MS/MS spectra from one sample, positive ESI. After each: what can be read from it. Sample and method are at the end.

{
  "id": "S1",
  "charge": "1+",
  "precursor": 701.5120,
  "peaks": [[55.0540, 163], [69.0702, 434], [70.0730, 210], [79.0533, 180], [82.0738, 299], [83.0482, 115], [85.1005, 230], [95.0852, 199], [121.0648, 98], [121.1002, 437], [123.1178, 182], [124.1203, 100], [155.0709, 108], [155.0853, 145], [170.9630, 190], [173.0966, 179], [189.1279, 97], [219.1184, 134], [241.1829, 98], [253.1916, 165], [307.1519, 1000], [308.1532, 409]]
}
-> Tentative composition C39H74O8P+. Class: Glycerophospholipids. Retention time: 13.7 min.
Peak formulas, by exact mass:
  m/z 55.0540 C4H7+
  m/z 69.0702 C5H9+
  m/z 79.0533 C6H7+
  m/z 83.0482 C5H7O+
  m/z 85.1005 C6H13+
  m/z 95.0852 C7H11+
  m/z 121.0648 C8H9O+
  m/z 121.1002 C9H13+
  m/z 155.0709 C8H11O3+
  m/z 155.0853 C12H11+
  m/z 173.0966 C12H13O+
  m/z 189.1279 C13H17O+
  m/z 253.1916 C12H30O3P+
  m/z 307.1519 C17H23O5+

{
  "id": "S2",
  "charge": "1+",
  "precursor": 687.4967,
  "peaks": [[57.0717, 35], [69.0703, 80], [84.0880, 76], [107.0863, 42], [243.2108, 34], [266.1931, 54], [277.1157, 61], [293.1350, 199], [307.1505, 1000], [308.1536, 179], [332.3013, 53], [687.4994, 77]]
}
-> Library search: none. Candidate ion formulas, none certain: C37H71N2O7S+ (score 0.12, explains 79%). Small ions: 69.0703 C5H9+. Retention time: 13.7 min.

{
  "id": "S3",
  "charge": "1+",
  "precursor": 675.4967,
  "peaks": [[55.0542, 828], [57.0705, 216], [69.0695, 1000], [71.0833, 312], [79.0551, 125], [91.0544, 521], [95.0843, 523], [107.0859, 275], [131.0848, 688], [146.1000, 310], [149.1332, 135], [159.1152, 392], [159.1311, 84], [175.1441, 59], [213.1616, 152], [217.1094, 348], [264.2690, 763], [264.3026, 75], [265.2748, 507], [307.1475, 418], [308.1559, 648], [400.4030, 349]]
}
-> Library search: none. No formula scored well. Small ions: 131.0848 C10H11+, 107.0859 C8H11+, 91.0544 C7H7+, 69.0695 C5H9+, 57.0705 C4H9+, 55.0542 C4H7+. Often a marker: 91.0544 (benzyl or tropylium); isomers are possible. Retention time: 13.7 min.

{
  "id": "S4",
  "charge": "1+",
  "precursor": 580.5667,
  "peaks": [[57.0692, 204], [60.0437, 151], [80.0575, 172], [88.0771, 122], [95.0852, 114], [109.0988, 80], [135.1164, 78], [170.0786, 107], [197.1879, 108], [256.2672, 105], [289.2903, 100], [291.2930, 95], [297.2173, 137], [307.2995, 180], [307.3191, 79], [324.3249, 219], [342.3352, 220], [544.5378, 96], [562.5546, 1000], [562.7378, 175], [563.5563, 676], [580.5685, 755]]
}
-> A weak lead: Cer 37:1;O2, C37H73NO3, [M+H]+. Retention time: 13.7 min.
Peak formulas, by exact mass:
  m/z 57.0692 C4H9+
  m/z 60.0437 C2H6NO+
  m/z 95.0852 C7H11+
  m/z 135.1164 C10H15+
  m/z 307.2995 C21H39O+
  m/z 324.3249 C21H42NO+
  m/z 342.3352 C21H44NO2+
  m/z 562.5546 C37H72NO2+ loss of H2O
  m/z 580.5685 C37H74NO3+ precursor

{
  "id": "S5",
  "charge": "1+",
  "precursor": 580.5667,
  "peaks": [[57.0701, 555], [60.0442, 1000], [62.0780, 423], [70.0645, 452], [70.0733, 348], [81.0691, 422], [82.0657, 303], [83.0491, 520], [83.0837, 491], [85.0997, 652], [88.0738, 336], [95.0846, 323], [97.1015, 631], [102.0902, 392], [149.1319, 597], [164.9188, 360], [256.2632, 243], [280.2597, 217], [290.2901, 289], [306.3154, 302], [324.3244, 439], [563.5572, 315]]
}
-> Tentative composition C37H74NO3+. Retention time: 13.7 min.
Peak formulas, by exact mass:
  m/z 57.0701 C4H9+
  m/z 60.0442 C2H6NO+
  m/z 70.0645 C4H8N+
  m/z 81.0691 C6H9+
  m/z 82.0657 C5H8N+
  m/z 83.0491 C5H7O+
  m/z 95.0846 C7H11+
  m/z 97.1015 C7H13+
  m/z 102.0902 C5H12NO+
  m/z 149.1319 C11H17+
  m/z 256.2632 C16H34NO+
  m/z 306.3154 C21H40N+
  m/z 324.3244 C21H42NO+

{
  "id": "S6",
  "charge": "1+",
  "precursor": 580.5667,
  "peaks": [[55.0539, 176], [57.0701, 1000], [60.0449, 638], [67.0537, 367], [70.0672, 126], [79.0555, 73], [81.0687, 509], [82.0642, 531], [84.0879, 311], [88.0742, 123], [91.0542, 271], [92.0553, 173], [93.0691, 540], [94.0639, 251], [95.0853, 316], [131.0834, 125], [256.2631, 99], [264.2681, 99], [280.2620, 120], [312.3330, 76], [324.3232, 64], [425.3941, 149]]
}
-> Likely the lipid Cer 37:1;O2 (C37H73NO3, [M+H]+). Retention time: 13.7 min.
Peak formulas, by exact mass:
  m/z 55.0539 C4H7+
  m/z 57.0701 C4H9+
  m/z 60.0449 C2H6NO+
  m/z 67.0537 C5H7+
  m/z 82.0642 C5H8N+
  m/z 91.0542 C7H7+
  m/z 93.0691 C7H9+
  m/z 95.0853 C7H11+
  m/z 256.2631 C16H34NO+
  m/z 264.2681 C18H34N+
  m/z 280.2620 C18H34NO+

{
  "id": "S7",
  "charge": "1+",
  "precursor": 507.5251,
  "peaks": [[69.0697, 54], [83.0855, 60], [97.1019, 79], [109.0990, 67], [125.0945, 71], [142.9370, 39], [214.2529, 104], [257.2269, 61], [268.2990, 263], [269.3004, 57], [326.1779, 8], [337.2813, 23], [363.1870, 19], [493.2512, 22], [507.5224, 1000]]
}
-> Tentative composition C33H67N2O+. Retention time: 13.7 min.
Peak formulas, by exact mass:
  m/z 69.0697 C5H9+
  m/z 83.0855 C6H11+
  m/z 97.1019 C7H13+
  m/z 214.2529 C14H32N+
  m/z 257.2269 C19H29+
  m/z 268.2990 C18H38N+
  m/z 507.5224 C33H67N2O+ precursor

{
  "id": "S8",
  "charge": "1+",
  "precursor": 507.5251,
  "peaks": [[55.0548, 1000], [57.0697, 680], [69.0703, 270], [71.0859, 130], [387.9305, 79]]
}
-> Likely formula C33H66N2O ([M+H]+, ion C33H67N2O+). A better scan would help confirm this. Retention time: 13.7 min.
Structure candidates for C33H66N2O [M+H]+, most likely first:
  CCCCCCCCC=CCCCCCCCCNC(=O)NCCCCCCCCCCCCCC (in silico) (18%)
  other (82%)
Peak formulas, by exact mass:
  m/z 55.0548 C4H7+
  m/z 57.0697 C4H9+
  m/z 69.0703 C5H9+
  m/z 71.0859 C5H11+

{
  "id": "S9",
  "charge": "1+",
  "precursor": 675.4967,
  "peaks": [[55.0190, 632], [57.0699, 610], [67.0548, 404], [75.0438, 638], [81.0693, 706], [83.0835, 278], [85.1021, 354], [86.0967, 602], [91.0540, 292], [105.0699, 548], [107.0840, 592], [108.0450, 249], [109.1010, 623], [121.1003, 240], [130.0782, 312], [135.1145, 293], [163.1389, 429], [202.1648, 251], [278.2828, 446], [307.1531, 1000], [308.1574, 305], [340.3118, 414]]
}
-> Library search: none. No formula scored well. Small ions: 121.1003 C9H13+, 109.1010 C8H13+, 108.0450 C6H6NO+, 105.0699 C8H9+, 91.0540 C7H7+, 86.0967 C5H12N+, 81.0693 C6H9+, 75.0438 C3H7O2+, 67.0548 C5H7+, 57.0699 C4H9+. Often a marker: 91.0540 (benzyl or tropylium), 86.0967 (leucine or isoleucine immonium); isomers are possible. Retention time: 13.7 min.

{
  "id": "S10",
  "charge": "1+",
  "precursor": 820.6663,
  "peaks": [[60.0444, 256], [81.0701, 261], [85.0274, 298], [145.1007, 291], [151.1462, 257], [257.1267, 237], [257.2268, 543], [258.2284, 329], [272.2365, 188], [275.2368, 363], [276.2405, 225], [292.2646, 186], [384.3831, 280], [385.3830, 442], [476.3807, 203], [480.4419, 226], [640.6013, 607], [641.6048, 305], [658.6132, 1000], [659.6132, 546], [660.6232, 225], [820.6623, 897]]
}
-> A weak lead: HexCer 43:4;O2, C49H89NO8, [M+H]+. Retention time: 13.7 min.
Peak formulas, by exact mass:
  m/z 60.0444 C2H6NO+
  m/z 81.0701 C6H9+
  m/z 85.0274 C4H5O2+
  m/z 145.1007 C11H13+
  m/z 257.1267 C12H19NO5+•
  m/z 257.2268 C19H29+
  m/z 272.2365 C19H30N+
  m/z 275.2368 C19H31O+
  m/z 292.2646 C19H34NO+
  m/z 384.3831 C24H50NO2+
  m/z 385.3830 C28H49+
  m/z 480.4419 C30H58NO3+
  m/z 640.6013 C43H78NO2+ loss of C6H12O6
  m/z 641.6048 C40H81O5+ loss of C9H9NO3
  m/z 658.6132 C43H80NO3+ loss of C6H10O5
  m/z 659.6132 C47H79O+ loss of C2H11NO7
  m/z 820.6623 C49H90NO8+ precursor

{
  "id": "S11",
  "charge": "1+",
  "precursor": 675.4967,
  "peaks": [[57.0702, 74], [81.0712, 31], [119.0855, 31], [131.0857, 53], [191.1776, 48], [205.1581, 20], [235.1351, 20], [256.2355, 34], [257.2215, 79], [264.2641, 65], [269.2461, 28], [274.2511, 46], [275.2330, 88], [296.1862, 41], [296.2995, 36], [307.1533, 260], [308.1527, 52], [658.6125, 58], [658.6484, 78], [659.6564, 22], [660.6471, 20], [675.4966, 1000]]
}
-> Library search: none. No formula scored well. Small ions: 131.0857 C10H11+, 119.0855 C9H11+, 57.0702 C4H9+. Retention time: 13.7 min.

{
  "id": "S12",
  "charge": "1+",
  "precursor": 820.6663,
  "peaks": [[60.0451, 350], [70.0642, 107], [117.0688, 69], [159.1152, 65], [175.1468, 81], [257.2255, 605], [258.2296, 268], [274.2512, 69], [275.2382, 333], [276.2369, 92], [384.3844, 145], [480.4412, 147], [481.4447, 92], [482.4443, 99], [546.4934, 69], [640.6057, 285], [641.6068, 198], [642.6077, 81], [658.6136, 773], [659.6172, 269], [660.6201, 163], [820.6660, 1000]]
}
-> Likely the lipid HexCer 43:3;O3 (C49H91NO9, [M+H-H2O]+). Retention time: 13.7 min.
Peak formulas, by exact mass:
  m/z 60.0451 C2H6NO+
  m/z 70.0642 C4H8N+
  m/z 117.0688 C9H9+
  m/z 257.2255 C19H29+
  m/z 274.2512 C19H32N+
  m/z 384.3844 C24H50NO2+
  m/z 480.4412 C30H58NO3+
  m/z 641.6068 C40H81O5+ loss of C9H9NO3
  m/z 658.6136 C43H80NO3+ loss of C6H10O5
  m/z 820.6660 C49H90NO8+ precursor

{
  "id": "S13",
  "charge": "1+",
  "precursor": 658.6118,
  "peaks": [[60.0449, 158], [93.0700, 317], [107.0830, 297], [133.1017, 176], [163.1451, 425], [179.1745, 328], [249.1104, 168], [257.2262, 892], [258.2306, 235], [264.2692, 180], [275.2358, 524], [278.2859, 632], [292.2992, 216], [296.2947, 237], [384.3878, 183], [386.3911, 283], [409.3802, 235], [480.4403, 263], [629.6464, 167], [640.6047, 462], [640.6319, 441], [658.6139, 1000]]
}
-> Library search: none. No formula scored well. Small ions: 133.1017 C10H13+, 93.0700 C7H9+, 60.0449 C2H6NO+. Retention time: 13.7 min.

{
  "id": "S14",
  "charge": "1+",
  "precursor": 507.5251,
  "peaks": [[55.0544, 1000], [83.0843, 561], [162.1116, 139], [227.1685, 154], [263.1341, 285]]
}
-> Tentative composition C33H67N2O+. Retention time: 13.7 min.

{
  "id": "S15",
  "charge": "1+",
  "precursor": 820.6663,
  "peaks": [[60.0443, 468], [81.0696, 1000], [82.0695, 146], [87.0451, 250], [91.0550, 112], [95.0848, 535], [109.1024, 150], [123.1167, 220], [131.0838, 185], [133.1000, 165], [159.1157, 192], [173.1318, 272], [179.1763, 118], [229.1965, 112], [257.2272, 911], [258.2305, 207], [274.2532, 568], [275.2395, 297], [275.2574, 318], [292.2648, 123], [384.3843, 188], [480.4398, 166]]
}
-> Likely the lipid HexCer 43:3;O3 (C49H91NO9, [M+H-H2O]+). A better scan would help confirm this. Retention time: 13.8 min.
Peak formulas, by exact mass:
  m/z 60.0443 C2H6NO+
  m/z 81.0696 C6H9+
  m/z 91.0550 C7H7+
  m/z 95.0848 C7H11+
  m/z 123.1167 C9H15+
  m/z 133.1000 C10H13+
  m/z 159.1157 C12H15+
  m/z 173.1318 C13H17+
  m/z 257.2272 C19H29+
  m/z 274.2532 C19H32N+
  m/z 275.2574 C16H35O3+
  m/z 384.3843 C24H50NO2+
  m/z 480.4398 C30H58NO3+

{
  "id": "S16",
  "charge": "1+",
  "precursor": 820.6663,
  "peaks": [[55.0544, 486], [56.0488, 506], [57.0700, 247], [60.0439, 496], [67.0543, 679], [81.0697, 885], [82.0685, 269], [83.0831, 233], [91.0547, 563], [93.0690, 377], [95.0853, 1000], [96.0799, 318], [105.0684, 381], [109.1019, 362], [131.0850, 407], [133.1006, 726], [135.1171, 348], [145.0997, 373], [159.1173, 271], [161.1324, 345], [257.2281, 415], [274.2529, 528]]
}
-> Likely the lipid HexCer 43:3;O3 (C49H91NO9, [M+H-H2O]+). A better scan would help confirm this. Retention time: 13.8 min.
Peak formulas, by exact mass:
  m/z 55.0544 C4H7+
  m/z 56.0488 C3H6N+
  m/z 57.0700 C4H9+
  m/z 60.0439 C2H6NO+
  m/z 67.0543 C5H7+
  m/z 81.0697 C6H9+
  m/z 91.0547 C7H7+
  m/z 93.0690 C7H9+
  m/z 95.0853 C7H11+
  m/z 96.0799 C6H10N+
  m/z 109.1019 C8H13+
  m/z 131.0850 C10H11+
  m/z 133.1006 C10H13+
  m/z 135.1171 C10H15+
  m/z 159.1173 C12H15+
  m/z 161.1324 C12H17+
  m/z 274.2529 C19H32N+

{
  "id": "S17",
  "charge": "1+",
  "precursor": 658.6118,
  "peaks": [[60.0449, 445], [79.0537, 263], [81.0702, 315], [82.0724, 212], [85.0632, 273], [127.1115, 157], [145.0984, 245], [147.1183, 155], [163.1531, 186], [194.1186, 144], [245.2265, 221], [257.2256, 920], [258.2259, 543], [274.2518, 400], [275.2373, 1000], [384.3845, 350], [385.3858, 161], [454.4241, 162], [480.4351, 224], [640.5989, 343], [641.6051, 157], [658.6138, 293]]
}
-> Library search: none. No formula scored well. Losses from the precursor: H2O to 640.5989. Small ions: 81.0702 C6H9+, 79.0537 C6H7+, 60.0449 C2H6NO+. Retention time: 13.8 min.

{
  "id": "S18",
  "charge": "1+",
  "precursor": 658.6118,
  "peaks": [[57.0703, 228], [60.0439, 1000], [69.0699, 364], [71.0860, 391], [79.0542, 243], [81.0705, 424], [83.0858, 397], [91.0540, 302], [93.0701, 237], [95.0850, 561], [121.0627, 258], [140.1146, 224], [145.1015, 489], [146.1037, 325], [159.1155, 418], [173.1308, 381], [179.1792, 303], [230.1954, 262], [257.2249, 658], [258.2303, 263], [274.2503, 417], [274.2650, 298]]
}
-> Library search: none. Candidate ion formulas, none certain: C43H80NO3+ (score 0.60, explains 73%). Under C43H80NO3+: peaks explained: 257.2249 C19H29+, 179.1792 C13H23+, 145.1015 C11H13+, 95.0850 C7H11+, 93.0701 C7H9+, 91.0540 C7H7+, 83.0858 C6H11+, 81.0705 C6H9+, 79.0542 C6H7+, 71.0860 C5H11+, 69.0699 C5H9+, 60.0439 C2H6NO+, 57.0703 C4H9+. Retention time: 13.8 min.

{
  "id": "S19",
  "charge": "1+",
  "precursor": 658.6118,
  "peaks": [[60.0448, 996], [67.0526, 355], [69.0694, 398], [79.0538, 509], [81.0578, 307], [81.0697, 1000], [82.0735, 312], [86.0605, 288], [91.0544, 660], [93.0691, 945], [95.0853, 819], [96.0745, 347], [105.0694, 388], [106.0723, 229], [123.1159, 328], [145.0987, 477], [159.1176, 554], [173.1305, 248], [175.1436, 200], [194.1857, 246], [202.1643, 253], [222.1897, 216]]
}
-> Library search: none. Candidate ion formulas, none certain: C43H80NO3+ (score 0.63, explains 62%). Under C43H80NO3+: fragment formulas: 123.1159 C9H15+, 105.0694 C8H9+, 95.0853 C7H11+, 93.0691 C7H9+, 91.0544 C7H7+, 86.0605 C4H8NO+, 81.0697 C6H9+, 79.0538 C6H7+, 69.0694 C5H9+, 60.0448 C2H6NO+. Retention time: 13.8 min.

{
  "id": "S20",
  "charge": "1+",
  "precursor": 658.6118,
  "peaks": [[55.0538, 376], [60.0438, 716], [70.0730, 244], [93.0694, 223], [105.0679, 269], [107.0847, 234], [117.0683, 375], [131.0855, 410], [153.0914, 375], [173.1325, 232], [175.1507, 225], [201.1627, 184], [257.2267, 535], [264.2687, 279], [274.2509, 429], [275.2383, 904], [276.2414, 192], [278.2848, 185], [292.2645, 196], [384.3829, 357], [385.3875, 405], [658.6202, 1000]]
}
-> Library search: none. No formula scored well. Small ions: 173.1325 C13H17+, 153.0914 C9H13O2+, 131.0855 C10H11+, 107.0847 C8H11+, 93.0694 C7H9+, 60.0438 C2H6NO+, 55.0538 C4H7+. Retention time: 13.8 min.

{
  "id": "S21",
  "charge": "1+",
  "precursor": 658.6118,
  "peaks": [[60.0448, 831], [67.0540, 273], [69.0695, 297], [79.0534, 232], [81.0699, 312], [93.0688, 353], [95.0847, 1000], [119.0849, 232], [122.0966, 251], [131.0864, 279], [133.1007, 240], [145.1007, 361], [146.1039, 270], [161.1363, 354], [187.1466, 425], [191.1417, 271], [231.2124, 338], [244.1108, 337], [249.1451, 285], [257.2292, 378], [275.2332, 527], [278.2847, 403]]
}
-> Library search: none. No formula scored well. Small ions: 145.1007 C11H13+, 133.1007 C10H13+, 122.0966 C8H12N+, 119.0849 C9H11+, 95.0847 C7H11+, 93.0688 C7H9+, 81.0699 C6H9+, 79.0534 C6H7+, 69.0695 C5H9+, 67.0540 C5H7+, 60.0448 C2H6NO+. Retention time: 13.8 min.

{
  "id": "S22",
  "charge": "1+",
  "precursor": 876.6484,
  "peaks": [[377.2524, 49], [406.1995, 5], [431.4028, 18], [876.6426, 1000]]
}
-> Tentative composition C51H91NO8P+. A better scan would help confirm this. Retention time: 13.8 min.

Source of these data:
Sample origin: Tunicata
Instrument: 6545 Q-TOF LC/MS
Preparation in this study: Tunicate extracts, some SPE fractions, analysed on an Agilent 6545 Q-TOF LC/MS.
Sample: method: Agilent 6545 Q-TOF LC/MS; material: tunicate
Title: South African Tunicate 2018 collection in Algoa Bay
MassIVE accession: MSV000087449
